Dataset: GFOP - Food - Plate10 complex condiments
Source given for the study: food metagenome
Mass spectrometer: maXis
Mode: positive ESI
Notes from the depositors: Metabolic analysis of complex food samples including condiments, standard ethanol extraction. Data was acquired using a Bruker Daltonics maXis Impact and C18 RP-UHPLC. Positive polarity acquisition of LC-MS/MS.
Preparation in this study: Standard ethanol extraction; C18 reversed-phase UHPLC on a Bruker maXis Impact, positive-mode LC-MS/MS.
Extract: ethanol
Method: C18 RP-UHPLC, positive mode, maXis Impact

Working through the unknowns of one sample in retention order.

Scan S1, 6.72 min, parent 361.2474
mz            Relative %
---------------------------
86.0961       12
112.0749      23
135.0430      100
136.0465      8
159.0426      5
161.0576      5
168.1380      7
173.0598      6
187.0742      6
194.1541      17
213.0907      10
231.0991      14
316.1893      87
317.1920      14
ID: C21H33N2O3+; most likely C21H32N2O3 as [M+H]+. No structure assigned.
Annotated peaks: 316.1893 C19H26NO3+ (C2H7N lost); 187.0742 C12H11O2+ (C9H22N2O lost); 173.0598 C11H9O2+ (C10H24N2O lost); 168.1380 C10H18NO+ (C11H15NO2 lost); 159.0426 C10H7O2+; 112.0749 C6H10NO+; 86.0961 C5H12N+

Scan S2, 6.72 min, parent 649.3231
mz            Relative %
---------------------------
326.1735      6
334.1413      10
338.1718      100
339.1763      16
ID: No confident match or formula.

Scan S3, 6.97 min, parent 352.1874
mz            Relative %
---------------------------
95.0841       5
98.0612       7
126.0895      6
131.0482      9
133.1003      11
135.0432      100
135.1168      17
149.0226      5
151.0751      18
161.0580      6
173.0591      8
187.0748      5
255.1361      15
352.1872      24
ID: Ion formula probably C20H27NNaO3+.
Annotated peaks: 352.1872 C20H27NNaO3+ precursor; 255.1361 C17H19O2+ (C3H8NNaO lost); 187.0748 C12H11O2+ (C8H16NNaO lost); 173.0591 C11H9O2+ (C9H18NNaO lost); 151.0751 C9H11O2+; 149.0226 C8H5O3+; 135.1168 C10H15+; 133.1003 C10H13+; 131.0482 C9H7O+; 95.0841 C7H11+
